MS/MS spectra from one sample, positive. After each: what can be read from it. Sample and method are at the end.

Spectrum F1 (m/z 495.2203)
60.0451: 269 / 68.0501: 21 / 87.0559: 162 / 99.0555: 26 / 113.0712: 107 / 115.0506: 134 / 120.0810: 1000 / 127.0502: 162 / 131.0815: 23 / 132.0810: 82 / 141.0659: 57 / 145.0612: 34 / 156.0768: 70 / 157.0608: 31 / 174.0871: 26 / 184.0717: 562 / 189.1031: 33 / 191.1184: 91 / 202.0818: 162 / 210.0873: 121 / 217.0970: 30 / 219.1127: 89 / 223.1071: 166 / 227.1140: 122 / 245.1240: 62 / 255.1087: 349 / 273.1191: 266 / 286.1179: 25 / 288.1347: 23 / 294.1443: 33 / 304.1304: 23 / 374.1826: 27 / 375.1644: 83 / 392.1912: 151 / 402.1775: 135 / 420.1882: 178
Precursor loses C2H5NO2 to 420.1882. Fragments with one fitting formula: 156.0768 C6H10N3O2+, 141.0659 C6H9N2O2+, 132.0810 C9H10N+, 127.0502 C5H7N2O2+, 120.0810 C8H10N+, 115.0506 C4H7N2O2+, 113.0712 C5H9N2O+, 87.0559 C3H7N2O+, 60.0451 C2H6NO+. Commonly read as 120.0810 (phenylalanine immonium), though other structures fit. RT = 1.7 min

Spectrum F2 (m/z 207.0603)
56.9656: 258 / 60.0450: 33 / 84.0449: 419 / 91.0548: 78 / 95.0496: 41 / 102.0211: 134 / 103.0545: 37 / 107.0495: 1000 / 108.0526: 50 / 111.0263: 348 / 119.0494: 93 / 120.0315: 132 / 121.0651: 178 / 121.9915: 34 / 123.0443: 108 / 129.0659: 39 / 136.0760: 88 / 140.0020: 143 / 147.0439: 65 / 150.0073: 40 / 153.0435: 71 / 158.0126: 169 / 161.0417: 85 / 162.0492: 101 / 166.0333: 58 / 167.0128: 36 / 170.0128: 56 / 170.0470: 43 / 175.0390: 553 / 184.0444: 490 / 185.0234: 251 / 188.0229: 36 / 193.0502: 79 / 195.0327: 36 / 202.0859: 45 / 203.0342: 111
Fragments with one fitting formula: 107.0495 C7H7O+, 91.0548 C7H7+. RT = 1.8 min

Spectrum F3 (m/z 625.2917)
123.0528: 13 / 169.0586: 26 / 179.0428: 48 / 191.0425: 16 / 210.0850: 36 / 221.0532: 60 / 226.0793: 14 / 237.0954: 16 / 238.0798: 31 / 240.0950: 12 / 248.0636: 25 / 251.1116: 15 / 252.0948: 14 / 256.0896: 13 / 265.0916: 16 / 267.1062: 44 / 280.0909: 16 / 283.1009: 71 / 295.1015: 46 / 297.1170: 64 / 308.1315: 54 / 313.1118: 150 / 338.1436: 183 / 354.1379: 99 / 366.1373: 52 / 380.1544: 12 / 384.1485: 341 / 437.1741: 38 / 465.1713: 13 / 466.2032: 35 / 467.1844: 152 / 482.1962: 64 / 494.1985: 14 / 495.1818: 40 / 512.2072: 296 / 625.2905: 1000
C24H42N8NaO10+; most likely C24H42N8O10 as [M+Na]+. No structure assigned. Another ion of the same compound would help confirm this. RT = 1.8 min.
Peak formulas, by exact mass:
- 248.0636 C6H10N5O6+
- 252.0948 C6H14N5O6+
- 466.2032 C17H29N7NaO7+ (C7H13NO3 lost)
- 482.1962 C17H29N7NaO8+ (C7H13NO2 lost)
- 495.1818 C18H28N6NaO9+ (C6H14N2O lost)
- 512.2072 C18H31N7NaO9+ (C6H11NO lost)
- 625.2905 precursor

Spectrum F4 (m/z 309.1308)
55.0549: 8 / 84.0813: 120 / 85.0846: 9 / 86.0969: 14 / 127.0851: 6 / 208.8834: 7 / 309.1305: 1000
Fragments with one fitting formula: 86.0969 C5H12N+, 84.0813 C5H10N+, 55.0549 C4H7+. Commonly read as 84.0813 (lysine or pipecolate immonium), though other structures fit. RT = 1.9 min

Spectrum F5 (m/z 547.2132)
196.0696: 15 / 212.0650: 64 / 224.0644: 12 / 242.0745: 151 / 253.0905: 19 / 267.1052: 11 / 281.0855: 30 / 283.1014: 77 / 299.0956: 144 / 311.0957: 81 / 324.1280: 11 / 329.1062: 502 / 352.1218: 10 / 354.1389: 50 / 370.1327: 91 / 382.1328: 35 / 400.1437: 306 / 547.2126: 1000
C22H32N6NaO9+; most likely C22H32N6O9 as [M+Na]+. No structure assigned. Class: Polypeptides. Another ion of the same compound would help confirm this. RT = 2.0 min.
Peak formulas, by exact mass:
- 212.0650 C6H11N3NaO4+
- 354.1389 C12H21N5NaO6+ (C10H11NO3 lost)
- 370.1327 C12H21N5NaO7+ (C10H11NO2 lost)
- 382.1328 C13H21N5NaO7+ (C9H11NO2 lost)
- 400.1437 C13H23N5NaO8+ (C9H9NO lost)
- 547.2126 precursor

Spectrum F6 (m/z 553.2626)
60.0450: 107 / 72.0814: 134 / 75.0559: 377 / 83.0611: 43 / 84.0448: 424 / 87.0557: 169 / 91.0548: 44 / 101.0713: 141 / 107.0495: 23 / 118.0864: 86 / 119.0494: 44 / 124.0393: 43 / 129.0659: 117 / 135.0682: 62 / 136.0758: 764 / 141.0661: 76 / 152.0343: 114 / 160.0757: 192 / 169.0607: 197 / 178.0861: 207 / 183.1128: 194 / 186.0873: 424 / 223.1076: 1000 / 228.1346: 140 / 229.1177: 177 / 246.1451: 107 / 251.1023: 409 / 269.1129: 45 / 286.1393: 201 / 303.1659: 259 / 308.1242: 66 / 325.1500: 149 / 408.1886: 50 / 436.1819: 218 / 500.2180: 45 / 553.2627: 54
Fragments with one fitting formula: 169.0607 C7H9N2O3+, 141.0661 C6H9N2O2+, 129.0659 C5H9N2O2+, 118.0864 C5H12NO2+, 101.0713 C4H9N2O+, 87.0557 C3H7N2O+, 84.0448 C4H6NO+, 75.0559 C2H7N2O+, 72.0814 C4H10N+, 60.0450 C2H6NO+. Commonly read as 84.0448 (glutamate or glutamine fragment), though other structures fit. RT = 2.3 min

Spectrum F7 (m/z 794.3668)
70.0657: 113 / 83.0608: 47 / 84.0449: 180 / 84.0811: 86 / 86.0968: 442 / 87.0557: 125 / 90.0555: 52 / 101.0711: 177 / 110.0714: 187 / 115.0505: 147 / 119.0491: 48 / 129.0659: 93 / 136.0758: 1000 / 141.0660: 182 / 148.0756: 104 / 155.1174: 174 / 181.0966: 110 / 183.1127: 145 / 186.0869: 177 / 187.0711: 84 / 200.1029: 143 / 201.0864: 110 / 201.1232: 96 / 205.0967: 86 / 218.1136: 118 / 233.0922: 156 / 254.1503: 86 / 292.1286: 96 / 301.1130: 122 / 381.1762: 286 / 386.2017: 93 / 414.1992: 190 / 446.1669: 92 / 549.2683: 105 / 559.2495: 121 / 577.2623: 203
Fragments with one fitting formula: 141.0660 C6H9N2O2+, 129.0659 C5H9N2O2+, 115.0505 C4H7N2O2+, 110.0714 C5H8N3+, 101.0711 C4H9N2O+, 90.0555 C3H8NO2+, 87.0557 C3H7N2O+, 86.0968 C5H12N+, 84.0811 C5H10N+, 84.0449 C4H6NO+, 70.0657 C4H8N+. Commonly read as 110.0714 (histidine immonium), 86.0968 (leucine or isoleucine immonium), 84.0449 (glutamate or glutamine fragment), though other structures fit. RT = 2.9 min

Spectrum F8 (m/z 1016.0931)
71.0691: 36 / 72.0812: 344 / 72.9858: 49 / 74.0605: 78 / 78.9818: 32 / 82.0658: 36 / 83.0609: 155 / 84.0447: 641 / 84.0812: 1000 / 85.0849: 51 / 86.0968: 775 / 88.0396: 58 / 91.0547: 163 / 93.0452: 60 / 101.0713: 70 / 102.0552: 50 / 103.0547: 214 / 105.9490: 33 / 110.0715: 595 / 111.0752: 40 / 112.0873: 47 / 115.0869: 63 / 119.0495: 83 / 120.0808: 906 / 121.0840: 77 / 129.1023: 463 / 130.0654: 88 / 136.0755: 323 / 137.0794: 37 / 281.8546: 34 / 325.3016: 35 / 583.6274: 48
Fragments with one fitting formula: 130.0654 C9H8N+, 120.0808 C8H10N+, 115.0869 C5H11N2O+, 110.0715 C5H8N3+, 103.0547 C8H7+, 101.0713 C4H9N2O+, 93.0452 C5H5N2+, 91.0547 C7H7+, 88.0396 C3H6NO2+, 86.0968 C5H12N+, 84.0812 C5H10N+, 84.0447 C4H6NO+, 83.0609 C4H7N2+, 74.0605 C3H8NO+, 72.0812 C4H10N+. Commonly read as 120.0808 (phenylalanine immonium), 110.0715 (histidine immonium), 91.0547 (benzyl or tropylium), though other structures fit. RT = 4.7 min

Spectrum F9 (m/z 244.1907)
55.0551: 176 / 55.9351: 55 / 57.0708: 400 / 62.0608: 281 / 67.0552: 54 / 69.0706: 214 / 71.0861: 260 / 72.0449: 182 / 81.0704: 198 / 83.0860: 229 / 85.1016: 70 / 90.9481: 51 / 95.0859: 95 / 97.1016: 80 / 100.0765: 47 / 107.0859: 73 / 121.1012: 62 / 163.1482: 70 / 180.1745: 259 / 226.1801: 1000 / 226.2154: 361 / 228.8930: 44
C13H26NO3+; most likely C13H25NO3 as [M+H]+. No structure assigned. RT = 5.3 min.
Candidates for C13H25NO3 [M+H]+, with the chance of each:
- CN(C)C(=O)CCCCCCCCCC(=O)O (in silico) (0.09)
- N-Undecanoylglycine, CCCCCCCCCCC(=O)NCC(=O)O (0.04)
- 12-formamidododecanoic acid, O=CNCCCCCCCCCCCC(=O)O (0.04)
- 12-(methylamino)-12-oxododecanoic acid, CNC(=O)CCCCCCCCCCC(=O)O (0.03)
- something else (0.80)
Peak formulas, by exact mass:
- 55.0551 C4H7+ (C9H19NO3 lost)
- 57.0708 C4H9+ (C9H17NO3 lost)
- 62.0608 C2H8NO+ (C11H18O2 lost)
- 67.0552 C5H7+ (C8H19NO3 lost)
- 69.0706 C5H9+ (C8H17NO3 lost)
- 71.0861 C5H11+ (C8H15NO3 lost)
- 72.0449 C3H6NO+ (C10H20O2 lost)
- 81.0704 C6H9+ (C7H17NO3 lost)
- 83.0860 C6H11+ (C7H15NO3 lost)
- 85.1016 C6H13+ (C7H13NO3 lost)
- 95.0859 C7H11+ (C6H15NO3 lost)
- 97.1016 C7H13+ (C6H13NO3 lost)
- 100.0765 C5H10NO+ (C8H16O2 lost)
- 107.0859 C8H11+ (C5H15NO3 lost)
- 121.1012 C9H13+ (C4H13NO3 lost)
- 163.1482 C12H19+ (CH7NO3 lost)
- 180.1745 C12H22N+ (CH2O2 + H2O lost)
- 226.1801 C13H24NO2+ (H2O lost)

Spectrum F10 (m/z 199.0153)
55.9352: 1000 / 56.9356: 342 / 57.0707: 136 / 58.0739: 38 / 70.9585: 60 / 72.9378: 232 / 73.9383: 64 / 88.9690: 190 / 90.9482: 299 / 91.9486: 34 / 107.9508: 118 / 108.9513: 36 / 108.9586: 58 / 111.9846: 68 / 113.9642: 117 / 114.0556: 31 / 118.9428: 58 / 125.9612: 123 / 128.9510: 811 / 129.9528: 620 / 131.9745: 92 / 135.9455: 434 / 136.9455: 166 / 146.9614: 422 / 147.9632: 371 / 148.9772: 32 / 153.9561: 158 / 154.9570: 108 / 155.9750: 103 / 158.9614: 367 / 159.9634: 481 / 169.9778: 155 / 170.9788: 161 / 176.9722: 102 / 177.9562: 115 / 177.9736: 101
Reads as inorganic or metal-containing ion. RT = 5.9 min

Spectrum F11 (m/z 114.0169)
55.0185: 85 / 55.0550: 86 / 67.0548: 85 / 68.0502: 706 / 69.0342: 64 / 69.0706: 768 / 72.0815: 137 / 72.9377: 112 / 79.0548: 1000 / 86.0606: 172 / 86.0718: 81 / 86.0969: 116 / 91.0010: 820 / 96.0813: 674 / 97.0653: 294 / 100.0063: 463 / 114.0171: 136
No confident match or formula. RT = 7.5 min

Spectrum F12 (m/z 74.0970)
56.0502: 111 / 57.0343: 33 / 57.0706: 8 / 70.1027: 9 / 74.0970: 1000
Ion formula probably C4H12N+. RT = 8.9 min

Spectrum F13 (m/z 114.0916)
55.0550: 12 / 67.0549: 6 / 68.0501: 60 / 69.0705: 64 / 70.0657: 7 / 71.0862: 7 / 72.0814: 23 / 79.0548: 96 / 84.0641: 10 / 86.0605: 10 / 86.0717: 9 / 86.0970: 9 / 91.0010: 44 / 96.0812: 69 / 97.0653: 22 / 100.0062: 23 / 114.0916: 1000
The ion is C6H12NO+. This scan alone may not settle the call. RT = 9.2 min.
Peak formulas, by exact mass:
- 55.0550 C4H7+ (C2H5NO lost)
- 67.0549 C5H7+ (CH5NO lost)
- 68.0501 C4H6N+ (C2H6O lost)
- 69.0705 C5H9+ (CH3NO lost)
- 70.0657 C4H8N+ (C2H4O lost)
- 71.0862 C5H11+ (HNCO lost)
- 72.0814 C4H10N+ (C2H2O lost)
- 79.0548 C6H7+ (H2O + NH3 lost)
- 86.0605 C4H8NO+ (C2H4 lost)
- 86.0970 C5H12N+ (CO lost)
- 96.0812 C6H10N+ (H2O lost)
- 97.0653 C6H9O+ (NH3 lost)
- 114.0916 precursor

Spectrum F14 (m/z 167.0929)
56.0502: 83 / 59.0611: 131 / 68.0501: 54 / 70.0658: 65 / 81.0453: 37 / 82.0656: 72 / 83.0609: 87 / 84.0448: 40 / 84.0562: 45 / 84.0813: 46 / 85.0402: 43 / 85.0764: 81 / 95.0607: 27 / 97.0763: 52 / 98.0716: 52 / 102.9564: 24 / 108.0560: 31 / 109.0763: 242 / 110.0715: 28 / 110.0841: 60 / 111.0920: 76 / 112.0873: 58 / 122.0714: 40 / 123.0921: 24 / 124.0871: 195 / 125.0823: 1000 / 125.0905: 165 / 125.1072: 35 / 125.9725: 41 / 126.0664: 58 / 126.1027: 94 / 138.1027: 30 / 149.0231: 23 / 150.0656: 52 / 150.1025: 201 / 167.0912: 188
C7H11N4O+; most likely C7H10N4O as [M+H]+. No structure assigned. RT = 9.6 min.
Candidates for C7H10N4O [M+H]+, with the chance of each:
- CC(=O)Nc1nc(C)nc(C)n1 (in silico) (0.09)
- CC(=O)Nc1nnc(C)c(C)n1 (in silico) (0.05)
- N-(4-amino-2-methylpyrimidin-5-yl)acetamide, CC(=O)Nc1cnc(C)nc1N (0.04)
- something else (0.82)
Peak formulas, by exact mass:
- 56.0502 C3H6N+ (C4H5N3O lost)
- 59.0611 C2H7N2+ (C5H4N2O lost)
- 68.0501 C4H6N+ (C3H5N3O lost)
- 70.0658 C4H8N+ (C3H3N3O lost)
- 82.0656 C5H8N+ (C2H3N3O lost)
- 83.0609 C4H7N2+ (C3H4N2O lost)
- 84.0562 C3H6N3+ (C4H5NO lost)
- 84.0813 C5H10N+ (C2HN3O lost)
- 85.0402 C3H5N2O+ (C4H6N2 lost)
- 85.0764 C4H9N2+ (C3H2N2O lost)
- 97.0763 C5H9N2+ (C2H2N2O lost)
- 98.0716 C4H8N3+ (C3H3NO lost)
- 109.0763 C6H9N2+ (CH2N2O lost)
- 111.0920 C6H11N2+ (CN2O lost)
- 112.0873 C5H10N3+ (C2HNO lost)
- 124.0871 C6H10N3+ (HNCO lost)
- 125.0823 C5H9N4+ (C2H2O lost)
- 126.0664 C5H8N3O+ (C2H3N lost)

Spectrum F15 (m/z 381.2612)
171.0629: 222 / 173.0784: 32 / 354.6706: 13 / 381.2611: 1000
Ion formula probably C20H38NaO5+. RT = 11.6 min.
Peak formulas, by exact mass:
- 171.0629 C6H12NaO4+
- 173.0784 C6H14NaO4+
- 381.2611 precursor

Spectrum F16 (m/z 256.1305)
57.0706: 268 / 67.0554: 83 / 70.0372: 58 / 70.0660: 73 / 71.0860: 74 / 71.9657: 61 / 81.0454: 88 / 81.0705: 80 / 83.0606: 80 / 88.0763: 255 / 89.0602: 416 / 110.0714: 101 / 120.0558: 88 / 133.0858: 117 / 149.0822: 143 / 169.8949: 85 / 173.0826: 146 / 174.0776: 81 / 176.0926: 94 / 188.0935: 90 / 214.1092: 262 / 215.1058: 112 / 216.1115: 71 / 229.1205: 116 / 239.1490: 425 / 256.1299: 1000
Reads as magnesium adduct ion (MgC10H21N4Cl+). RT = 12.0 min

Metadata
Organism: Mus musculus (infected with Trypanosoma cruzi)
Instrument: Q Exactive
Preparation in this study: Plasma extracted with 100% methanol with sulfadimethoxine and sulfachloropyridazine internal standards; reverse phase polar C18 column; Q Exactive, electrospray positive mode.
Extract: methanol (100%)
Method: polar C18, positive mode, Q Exactive
Health: acute Chagas disease
Latitude and longitude as deposited: 35.19 N, 97.44 W
Treatment: vehicle
Material: blood plasma
Project: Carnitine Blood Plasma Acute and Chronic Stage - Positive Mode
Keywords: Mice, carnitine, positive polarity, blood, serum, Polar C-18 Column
